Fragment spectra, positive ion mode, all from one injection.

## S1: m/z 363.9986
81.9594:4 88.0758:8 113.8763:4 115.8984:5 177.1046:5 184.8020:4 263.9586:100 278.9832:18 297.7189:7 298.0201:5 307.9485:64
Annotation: Reads as inorganic or metal-containing ion. It comes off at 7.0 min.

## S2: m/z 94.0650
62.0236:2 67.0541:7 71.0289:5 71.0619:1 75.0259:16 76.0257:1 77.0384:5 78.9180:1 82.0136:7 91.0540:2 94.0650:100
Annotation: Ion formula C6H8N+; adduct and structure open. It comes off at 7.2 min.

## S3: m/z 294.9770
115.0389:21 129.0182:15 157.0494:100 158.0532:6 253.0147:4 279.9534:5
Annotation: Tentative formulas, best first: C10H9Cl2O6+, score 0.35. It comes off at 7.3 min.

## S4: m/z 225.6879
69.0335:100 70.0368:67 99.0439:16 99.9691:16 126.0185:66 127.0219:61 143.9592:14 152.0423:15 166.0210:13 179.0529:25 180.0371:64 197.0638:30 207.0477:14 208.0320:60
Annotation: Not annotated. It comes off at 7.4 min.

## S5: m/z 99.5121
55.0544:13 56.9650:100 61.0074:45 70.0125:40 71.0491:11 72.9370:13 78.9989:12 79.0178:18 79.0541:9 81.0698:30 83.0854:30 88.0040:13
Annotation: Unassigned. It comes off at 7.4 min.

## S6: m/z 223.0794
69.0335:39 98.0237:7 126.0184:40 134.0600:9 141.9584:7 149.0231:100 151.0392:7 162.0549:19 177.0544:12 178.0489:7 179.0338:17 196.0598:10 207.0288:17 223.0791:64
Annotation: Ion formula C11H12NO4+; adduct and structure open. The selected precursor is its M+1 isotope peak. It comes off at 7.5 min.

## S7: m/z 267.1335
98.9842:14 177.0912:7[C11H13O2+ loss of C2H6N2O2] 195.1017:11[C11H15O3+ loss of C2H4N2O] 222.0758:100[C11H12NO4+ loss of C2H7N] 223.0795:6
Annotation: Ion formula probably C13H19N2O4+. This ion alone may not settle the call. It comes off at 7.7 min.

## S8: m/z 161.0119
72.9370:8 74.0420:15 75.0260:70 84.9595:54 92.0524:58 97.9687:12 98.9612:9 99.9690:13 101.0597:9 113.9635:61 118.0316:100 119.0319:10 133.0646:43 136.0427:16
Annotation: Unknown. It comes off at 7.8 min.

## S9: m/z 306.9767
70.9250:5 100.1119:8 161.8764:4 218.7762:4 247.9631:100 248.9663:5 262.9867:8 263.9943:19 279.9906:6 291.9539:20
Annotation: Reads as inorganic or metal-containing ion. It comes off at 7.8 min.

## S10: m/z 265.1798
57.9176:6 95.9553:8 101.0599:9[C5H9O2+] 108.0675:9 153.0544:51[C8H9O3+] 163.0755:53[C10H11O2+] 177.0903:100[C11H13O2+ loss of C5H12O] 179.0333:14 205.0856:69 207.0291:9 213.1118:11 224.0555:13
Annotation: Ion formula probably C16H25O3+. It comes off at 8.2 min.

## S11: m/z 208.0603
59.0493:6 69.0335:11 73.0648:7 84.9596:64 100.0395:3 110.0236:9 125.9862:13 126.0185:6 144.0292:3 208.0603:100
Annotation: Ion formula C10H10NO4+; adduct and structure open. This scan alone may not settle the call. It comes off at 8.3 min.

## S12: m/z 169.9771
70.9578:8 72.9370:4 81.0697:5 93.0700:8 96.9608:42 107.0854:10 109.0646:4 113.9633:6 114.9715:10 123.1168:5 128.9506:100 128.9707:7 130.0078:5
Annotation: Probably not a sample metabolite as such: iron adduct ion, FeC4H6N2O2+. It comes off at 8.4 min.

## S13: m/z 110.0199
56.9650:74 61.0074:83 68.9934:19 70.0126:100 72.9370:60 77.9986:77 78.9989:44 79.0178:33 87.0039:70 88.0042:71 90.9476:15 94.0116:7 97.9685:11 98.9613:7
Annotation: Unknown. It comes off at 8.8 min.

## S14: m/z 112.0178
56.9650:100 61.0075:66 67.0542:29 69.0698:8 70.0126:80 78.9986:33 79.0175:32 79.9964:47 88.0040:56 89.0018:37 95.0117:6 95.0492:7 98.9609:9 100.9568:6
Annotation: Unassigned. It comes off at 9.1 min.

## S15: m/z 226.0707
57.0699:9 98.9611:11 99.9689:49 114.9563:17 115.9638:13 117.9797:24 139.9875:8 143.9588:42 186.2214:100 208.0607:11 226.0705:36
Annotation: Neutral losses: H2O to 208.0607. By mass alone: 57.0699 C4H9+. It comes off at 9.8 min.

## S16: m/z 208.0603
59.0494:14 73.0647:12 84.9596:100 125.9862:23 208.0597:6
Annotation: By mass alone: 59.0494 C3H7O+. It comes off at 9.8 min.

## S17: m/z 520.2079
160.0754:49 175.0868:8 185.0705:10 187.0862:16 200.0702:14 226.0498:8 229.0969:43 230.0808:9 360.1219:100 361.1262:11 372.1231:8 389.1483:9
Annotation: Tentative formulas, best first: C28H30N3O7+, score 0.10. It comes off at 10.0 min.

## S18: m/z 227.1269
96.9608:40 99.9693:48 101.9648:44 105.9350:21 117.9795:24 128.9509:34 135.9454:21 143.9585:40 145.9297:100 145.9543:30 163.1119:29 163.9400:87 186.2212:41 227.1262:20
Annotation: Reads as inorganic or metal-containing ion. It comes off at 10.0 min.

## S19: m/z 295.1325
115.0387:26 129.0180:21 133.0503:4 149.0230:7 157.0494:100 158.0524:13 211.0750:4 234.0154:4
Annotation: Ion formula probably C19H19O3+. This ion alone may not settle the call. Some main peaks are unassigned, so the spectrum may be mixed. It comes off at 10.1 min.

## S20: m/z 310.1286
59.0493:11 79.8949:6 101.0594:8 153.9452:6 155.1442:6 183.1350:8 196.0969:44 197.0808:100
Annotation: Tentative formulas, best first: C15H20NO6+, score 0.79. Assuming C15H20NO6+: peaks explained: 197.0808 C10H13O4+, 196.0969 C10H14NO3+, 101.0594 C5H9O2+, 59.0493 C3H7O+. It comes off at 10.1 min.

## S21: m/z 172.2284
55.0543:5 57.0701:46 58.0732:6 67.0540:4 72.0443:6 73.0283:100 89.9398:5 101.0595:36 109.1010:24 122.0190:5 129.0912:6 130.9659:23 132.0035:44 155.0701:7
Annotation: No annotation. It comes off at 10.3 min.

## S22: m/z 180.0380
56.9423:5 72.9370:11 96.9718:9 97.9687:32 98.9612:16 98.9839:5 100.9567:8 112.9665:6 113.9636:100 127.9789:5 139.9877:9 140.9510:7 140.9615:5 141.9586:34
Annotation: Reads as inorganic or metal-containing ion. It comes off at 10.5 min.

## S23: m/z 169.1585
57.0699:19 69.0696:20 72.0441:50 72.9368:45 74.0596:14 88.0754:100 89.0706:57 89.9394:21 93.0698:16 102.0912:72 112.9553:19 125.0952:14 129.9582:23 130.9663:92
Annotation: Ion formula probably C11H21O+. Some main peaks are unassigned, so the spectrum may be mixed. It comes off at 10.5 min.

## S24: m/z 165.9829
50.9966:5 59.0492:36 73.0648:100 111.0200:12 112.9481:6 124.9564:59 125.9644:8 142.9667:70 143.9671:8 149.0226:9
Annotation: Unassigned. It comes off at 11.3 min.

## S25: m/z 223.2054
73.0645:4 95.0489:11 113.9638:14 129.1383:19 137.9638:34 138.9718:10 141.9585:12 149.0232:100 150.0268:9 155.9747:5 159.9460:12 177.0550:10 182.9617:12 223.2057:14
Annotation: Likely formula C15H26O ([M+H]+, ion C15H27O+). Some main peaks are unassigned, so the spectrum may be mixed. It comes off at 11.6 min.

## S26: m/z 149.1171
59.0494:57[C3H7O+ loss of C4H10O2] 73.0648:100[C4H9O+ loss of C3H8O2] 121.0284:23
Annotation: Likely formula C7H16O3 ([M+H]+, ion C7H17O3+). Class: Organooxygen compounds. This scan alone may not settle the call. It comes off at 12.1 min.

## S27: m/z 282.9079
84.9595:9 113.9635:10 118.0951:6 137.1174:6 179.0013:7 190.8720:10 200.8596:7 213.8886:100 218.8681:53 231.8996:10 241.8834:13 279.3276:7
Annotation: Reads as inorganic or metal-containing ion. It comes off at 14.4 min.

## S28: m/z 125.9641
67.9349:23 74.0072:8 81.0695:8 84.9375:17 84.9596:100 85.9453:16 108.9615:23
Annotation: Reads as inorganic or metal-containing ion. It comes off at 14.5 min.

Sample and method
Listed for the study as a whole: Aspergillaceae sp., Meruliaceae sp.
Instrument: Q Exactive Plus
Preparation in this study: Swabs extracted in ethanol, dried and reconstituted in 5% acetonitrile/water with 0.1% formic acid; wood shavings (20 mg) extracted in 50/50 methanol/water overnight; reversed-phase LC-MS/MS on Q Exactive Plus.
Method: reverse phase LC-MS/MS, Q Exactive Plus
Material: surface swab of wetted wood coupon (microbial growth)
Extract: ethanol swab extract
Study: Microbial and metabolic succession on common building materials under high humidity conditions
Tags: metabolomics, built environment, wood
